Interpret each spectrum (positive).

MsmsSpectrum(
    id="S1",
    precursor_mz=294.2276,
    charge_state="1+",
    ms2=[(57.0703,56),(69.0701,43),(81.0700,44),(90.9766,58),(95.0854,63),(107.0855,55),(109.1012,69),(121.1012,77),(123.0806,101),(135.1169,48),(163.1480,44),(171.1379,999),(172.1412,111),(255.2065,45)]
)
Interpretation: The ion is C14H32NO5+. Much of the strong signal is not assigned to this ion. Eluted at 4.0 min.

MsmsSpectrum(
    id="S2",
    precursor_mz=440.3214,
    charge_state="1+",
    ms2=[(81.0700,138,"C6H9+"),(89.0597,999,"C4H9O2+"),(97.0649,95,"C6H9O+"),(99.0441,70,"C5H7O2+"),(101.0597,151,"C5H9O2+"),(115.0756,69,"C6H11O2+"),(123.0418,104),(123.0804,183,"C8H11O+"),(133.0860,660,"C6H13O3+"),(151.0967,76,"C6H15O4+"),(177.1126,76,"C8H17O4+"),(195.1228,448,"C8H19O5+"),(211.1698,76,"C13H23O2+"),(239.1487,532,"C10H23O6+")]
)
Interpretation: C21H46NO8+; most likely C21H42O8 as [M+NH4]+. No structure assigned. Estimated probability 0.78. Eluted at 4.0 min.

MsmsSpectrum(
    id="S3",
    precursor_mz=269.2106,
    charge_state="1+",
    ms2=[(69.0701,497,"C5H9+"),(73.0398,572),(81.0700,576,"C6H9+"),(83.0856,485,"C6H11+"),(95.0854,999,"C7H11+"),(107.0855,516,"C8H11+"),(109.1012,740,"C8H13+"),(121.1012,527),(163.0752,431),(225.1959,855),(235.1692,444,"C15H23O2+ loss of CH6O"),(240.2318,450),(251.2004,571,"C16H27O2+ loss of H2O"),(253.1797,497,"C15H25O3+ loss of CH4")]
)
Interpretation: C16H29O3+; most likely C16H28O3 as [M+H]+. No structure assigned. Estimated probability 0.84. Eluted at 4.1 min.
Structure candidates for C16H28O3 [M+H]+, most likely first: 19% COC(C)(C)CCCC(C)CC=CC(C)=CC(=O)O; 81% other

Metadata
Mass spectrometer: Q Exactive
Sample: run type: blank
Project: Mice GI lumen contents
Accession: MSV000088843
